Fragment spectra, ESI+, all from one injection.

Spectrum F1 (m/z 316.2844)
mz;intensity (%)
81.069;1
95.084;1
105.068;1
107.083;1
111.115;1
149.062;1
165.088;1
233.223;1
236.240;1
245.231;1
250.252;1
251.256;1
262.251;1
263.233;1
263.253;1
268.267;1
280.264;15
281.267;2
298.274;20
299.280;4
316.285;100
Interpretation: Ion C18H38NO3+, likely [M+H]+ of C18H37NO3; structure open. It comes off at 4.0 min.

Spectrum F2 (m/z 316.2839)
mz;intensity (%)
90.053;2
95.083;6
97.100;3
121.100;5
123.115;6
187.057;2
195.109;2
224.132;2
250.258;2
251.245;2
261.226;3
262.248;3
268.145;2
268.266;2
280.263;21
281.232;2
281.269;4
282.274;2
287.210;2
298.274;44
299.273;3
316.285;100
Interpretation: Ion C18H38NO3+, likely [M+H]+ of C18H37NO3; structure open. It comes off at 4.0 min.
Peak formulas, by exact mass: 316.285 = C18H38NO3+ precursor; 298.274 = C18H36NO2+ (loss of H2O); 280.263 = C18H34NO+ (loss of 2 H2O); 123.115 = C9H15+ (loss of C9H23NO3); 121.100 = C9H13+ (loss of C9H25NO3); 97.100 = C7H13+
Structure candidates for C18H37NO3 [M+H]+, most likely first: Prosopine, CC(O)CCCCCCCCCCC1CCC(O)C(CO)N1 (0.22); none of these (0.78)

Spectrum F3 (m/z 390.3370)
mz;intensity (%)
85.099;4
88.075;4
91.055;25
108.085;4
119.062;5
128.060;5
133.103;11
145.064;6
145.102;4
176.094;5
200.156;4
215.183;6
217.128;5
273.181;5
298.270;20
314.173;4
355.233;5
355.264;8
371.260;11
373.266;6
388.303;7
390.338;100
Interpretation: Low-mass fragments fit 88.075 C4H10NO+. No formula scored well. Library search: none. It comes off at 4.1 min.

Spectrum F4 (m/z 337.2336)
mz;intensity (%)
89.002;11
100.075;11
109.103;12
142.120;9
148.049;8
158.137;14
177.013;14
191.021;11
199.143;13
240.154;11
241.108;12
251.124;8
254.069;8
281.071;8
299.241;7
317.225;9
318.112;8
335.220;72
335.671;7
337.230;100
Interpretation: Precursor loses HF to 317.225. Low-mass fragments fit 158.137 C6H16N5+. No formula scored well. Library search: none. It comes off at 4.1 min.

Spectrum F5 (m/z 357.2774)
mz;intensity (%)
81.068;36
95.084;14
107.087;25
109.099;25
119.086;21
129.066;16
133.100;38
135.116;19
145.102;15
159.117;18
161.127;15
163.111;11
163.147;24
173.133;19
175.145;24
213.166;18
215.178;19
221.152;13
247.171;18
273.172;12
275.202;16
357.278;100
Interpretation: The ion is C24H37O2+. It comes off at 4.1 min.

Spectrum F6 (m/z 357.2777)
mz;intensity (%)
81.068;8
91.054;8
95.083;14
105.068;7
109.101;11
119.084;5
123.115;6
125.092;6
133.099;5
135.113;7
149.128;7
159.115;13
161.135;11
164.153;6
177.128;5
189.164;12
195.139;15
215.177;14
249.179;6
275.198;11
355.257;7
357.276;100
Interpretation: The ion is C24H37O2+. It comes off at 4.2 min.

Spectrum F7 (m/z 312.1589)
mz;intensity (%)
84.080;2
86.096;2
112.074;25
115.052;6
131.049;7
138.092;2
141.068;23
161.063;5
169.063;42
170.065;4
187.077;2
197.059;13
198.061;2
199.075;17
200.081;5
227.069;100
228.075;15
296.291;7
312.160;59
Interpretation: Likely Piperettine, O=C(C=CC=CC=Cc1ccc2c(c1)OCO2)N1CCCCC1 (C19H21NO3, [M+H]+). It comes off at 4.3 min.
Peak formulas, by exact mass: 312.160 = C19H22NO3+ precursor; 227.069 = C14H11O3+ (loss of C5H11N); 199.075 = C13H11O2+ (loss of C6H11NO); 197.059 = C13H9O2+ (loss of C6H13NO); 169.063 = C12H9O+ (loss of C7H13NO2); 141.068 = C11H9+ (loss of C8H13NO3); 131.049 = C9H7O+ (loss of C10H15NO2); 112.074 = C6H10NO+
Structure candidates for C19H21NO3 [M+H]+, most likely first: Piperettine, O=C(C=CC=CC=Cc1ccc2c(c1)OCO2)N1CCCCC1 (0.71); none of these (0.29)

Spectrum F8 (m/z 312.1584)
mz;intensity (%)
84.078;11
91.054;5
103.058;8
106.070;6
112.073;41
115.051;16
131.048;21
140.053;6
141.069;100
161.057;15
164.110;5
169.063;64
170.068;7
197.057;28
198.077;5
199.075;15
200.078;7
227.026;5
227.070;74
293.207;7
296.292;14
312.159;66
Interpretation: The ion is C19H22NO3+. A better scan would help confirm this. It comes off at 4.3 min.
Peak formulas, by exact mass: 312.159 = C19H22NO3+ precursor; 227.070 = C14H11O3+ (loss of C5H11N); 199.075 = C13H11O2+ (loss of C6H11NO); 197.057 = C13H9O2+ (loss of C6H13NO); 169.063 = C12H9O+ (loss of C7H13NO2); 141.069 = C11H9+ (loss of C8H13NO3); 131.048 = C9H7O+ (loss of C10H15NO2); 91.054 = C7H7+

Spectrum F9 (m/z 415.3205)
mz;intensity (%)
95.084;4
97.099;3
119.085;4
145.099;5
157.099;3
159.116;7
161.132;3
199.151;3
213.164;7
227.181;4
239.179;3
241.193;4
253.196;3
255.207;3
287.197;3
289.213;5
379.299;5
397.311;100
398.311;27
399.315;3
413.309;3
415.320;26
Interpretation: The ion is C27H43O3+. It comes off at 4.3 min.

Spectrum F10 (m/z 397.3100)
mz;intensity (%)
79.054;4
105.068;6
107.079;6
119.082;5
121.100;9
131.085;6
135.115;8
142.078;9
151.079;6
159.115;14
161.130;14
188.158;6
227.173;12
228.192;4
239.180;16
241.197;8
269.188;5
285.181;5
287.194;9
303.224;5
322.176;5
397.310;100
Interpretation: Ion formula probably C27H41O2+. It comes off at 4.3 min.

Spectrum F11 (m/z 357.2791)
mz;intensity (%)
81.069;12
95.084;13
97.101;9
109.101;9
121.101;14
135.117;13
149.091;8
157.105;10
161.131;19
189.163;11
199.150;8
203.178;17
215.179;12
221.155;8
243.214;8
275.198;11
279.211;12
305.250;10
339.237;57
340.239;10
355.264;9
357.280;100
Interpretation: Low-mass fragments fit 135.117 C10H15+, 121.101 C9H13+, 109.101 C8H13+, 97.101 C7H13+, 81.069 C6H9+. No formula scored well. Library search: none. It comes off at 4.4 min.

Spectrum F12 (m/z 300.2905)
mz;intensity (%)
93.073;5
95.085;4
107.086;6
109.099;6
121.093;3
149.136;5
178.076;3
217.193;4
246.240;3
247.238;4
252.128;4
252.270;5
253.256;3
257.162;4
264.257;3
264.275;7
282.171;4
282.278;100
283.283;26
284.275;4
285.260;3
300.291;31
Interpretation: Ion C18H38NO2+, likely [M+H]+ of C18H37NO2; structure open. It comes off at 4.4 min.
Peak formulas, by exact mass: 282.278 = C18H36NO+ (loss of H2O); 109.099 = C8H13+ (loss of C10H25NO2); 95.085 = C7H11+

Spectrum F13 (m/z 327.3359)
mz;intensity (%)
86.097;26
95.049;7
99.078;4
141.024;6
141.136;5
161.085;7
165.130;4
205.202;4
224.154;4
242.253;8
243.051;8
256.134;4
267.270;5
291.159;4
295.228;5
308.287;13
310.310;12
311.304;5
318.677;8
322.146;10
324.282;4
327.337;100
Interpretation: Ion formula probably C20H43N2O+. It comes off at 4.4 min.

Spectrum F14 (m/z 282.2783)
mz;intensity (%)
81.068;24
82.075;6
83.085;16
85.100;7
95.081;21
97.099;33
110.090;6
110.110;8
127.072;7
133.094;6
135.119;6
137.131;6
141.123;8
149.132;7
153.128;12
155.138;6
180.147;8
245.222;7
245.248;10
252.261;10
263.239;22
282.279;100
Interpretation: Ion C18H36NO+, likely [M+H]+ of C18H35NO; structure open. It comes off at 4.4 min.

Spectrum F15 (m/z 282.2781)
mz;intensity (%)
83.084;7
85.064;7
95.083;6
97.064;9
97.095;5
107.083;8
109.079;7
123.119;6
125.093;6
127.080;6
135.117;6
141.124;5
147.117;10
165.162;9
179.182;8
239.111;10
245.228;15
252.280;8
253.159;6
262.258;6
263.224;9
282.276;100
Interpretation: Ion formula probably C18H36NO+. It comes off at 4.5 min.

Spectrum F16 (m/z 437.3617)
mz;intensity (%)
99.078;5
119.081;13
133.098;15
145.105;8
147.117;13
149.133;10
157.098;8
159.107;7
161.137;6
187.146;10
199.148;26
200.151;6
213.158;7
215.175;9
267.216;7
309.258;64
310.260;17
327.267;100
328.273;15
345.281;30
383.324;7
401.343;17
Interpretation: Ion formula probably C27H49O4+. A better scan would help confirm this. Some main peaks are unassigned, so the spectrum may be mixed. It comes off at 4.5 min.

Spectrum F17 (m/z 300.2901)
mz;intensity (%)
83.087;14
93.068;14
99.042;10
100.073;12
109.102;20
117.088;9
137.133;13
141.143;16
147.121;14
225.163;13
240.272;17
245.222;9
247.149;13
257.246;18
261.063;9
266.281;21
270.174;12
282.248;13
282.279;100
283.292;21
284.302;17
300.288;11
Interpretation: Ion C18H38NO2+, likely [M+H]+ of C18H37NO2; structure open. It comes off at 4.5 min.

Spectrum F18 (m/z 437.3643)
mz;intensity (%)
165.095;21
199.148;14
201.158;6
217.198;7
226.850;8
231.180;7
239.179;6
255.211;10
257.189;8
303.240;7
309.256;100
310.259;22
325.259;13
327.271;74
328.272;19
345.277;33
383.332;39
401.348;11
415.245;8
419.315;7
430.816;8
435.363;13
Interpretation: Ion formula probably C27H49O4+. A better scan would help confirm this. Some main peaks are unassigned, so the spectrum may be mixed. It comes off at 4.5 min.

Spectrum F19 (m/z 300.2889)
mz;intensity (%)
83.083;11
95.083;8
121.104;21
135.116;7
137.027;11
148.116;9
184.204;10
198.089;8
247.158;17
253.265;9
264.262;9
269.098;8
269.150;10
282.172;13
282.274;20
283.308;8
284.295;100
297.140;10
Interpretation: The ion is C18H38NO2+. It comes off at 4.5 min.

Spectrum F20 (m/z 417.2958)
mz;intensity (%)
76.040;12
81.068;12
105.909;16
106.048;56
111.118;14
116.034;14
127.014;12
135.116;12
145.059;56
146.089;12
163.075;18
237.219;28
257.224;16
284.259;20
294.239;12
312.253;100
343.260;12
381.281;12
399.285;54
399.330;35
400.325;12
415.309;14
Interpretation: Ion formula probably C21H41N2O6+. A better scan would help confirm this. It comes off at 4.5 min.
Peak formulas, by exact mass: 399.285 = C21H39N2O5+ (loss of H2O); 343.260 = C18H35N2O4+ (loss of C3H6O2); 312.253 = C18H34NO3+ (loss of C3H7NO3); 294.239 = C18H32NO2+ (loss of C3H9NO4); 257.224 = C19H29+ (loss of C2H12N2O6); 237.219 = C16H29O+ (loss of C5H12N2O5); 163.075 = C10H11O2+; 145.059 = C5H9N2O3+; 135.116 = C10H15+; 127.014 = C4H3N2O3+; 116.034 = C4H6NO3+; 106.048 = C3H8NO3+; 81.068 = C6H9+; 76.040 = C2H6NO2+

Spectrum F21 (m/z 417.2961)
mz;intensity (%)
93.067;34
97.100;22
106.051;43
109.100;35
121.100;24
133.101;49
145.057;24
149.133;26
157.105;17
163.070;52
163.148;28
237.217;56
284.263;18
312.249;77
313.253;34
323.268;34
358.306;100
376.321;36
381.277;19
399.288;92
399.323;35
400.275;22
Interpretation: The ion is C21H41N2O6+. A better scan would help confirm this. It comes off at 4.6 min.

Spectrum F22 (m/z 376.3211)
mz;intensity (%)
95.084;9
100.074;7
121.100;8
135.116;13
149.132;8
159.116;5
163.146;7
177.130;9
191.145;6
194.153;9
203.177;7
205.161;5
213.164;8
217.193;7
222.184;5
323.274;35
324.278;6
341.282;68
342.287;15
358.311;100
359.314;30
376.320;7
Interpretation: [M+H]+ of C24H41NO2; a weak lead is CC(CCC(N)=O)C1CCC2C3CCC4CC(O)CCC4(C)C3CCC12C or something close to it. It comes off at 4.6 min.
Peak formulas, by exact mass: 358.311 = C24H40NO+ (loss of H2O); 341.282 = C24H37O+ (loss of H2O + NH3); 222.184 = C14H24NO+ (loss of C10H18O); 217.193 = C16H25+ (loss of C8H17NO2); 203.177 = C15H23+ (loss of C9H19NO2); 194.153 = C12H20NO+ (loss of C12H22O); 163.146 = C12H19+; 159.116 = C12H15+; 149.132 = C11H17+; 135.116 = C10H15+; 121.100 = C9H13+; 100.074 = C5H10NO+; 95.084 = C7H11+
Structure candidates for C24H41NO2 [M+H]+, most likely first: CC(CCC(N)=O)C1CCC2C3CCC4CC(O)CCC4(C)C3CCC12C (0.36); CC(CCC(N)=O)C1CCC2C3C(O)CC4CCCCC4(C)C3CCC12C (0.17); none of these (0.47)

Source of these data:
Organism or sample type: Homo sapiens
Acquired on: maXis
This injection: clinical group: healthy; material: feces; extract: methanol-water (1:1); method: reverse phase C18, ESI positive, maXis II
Data set: twin study
Keywords: fecal, NAFLD, twins
MassIVE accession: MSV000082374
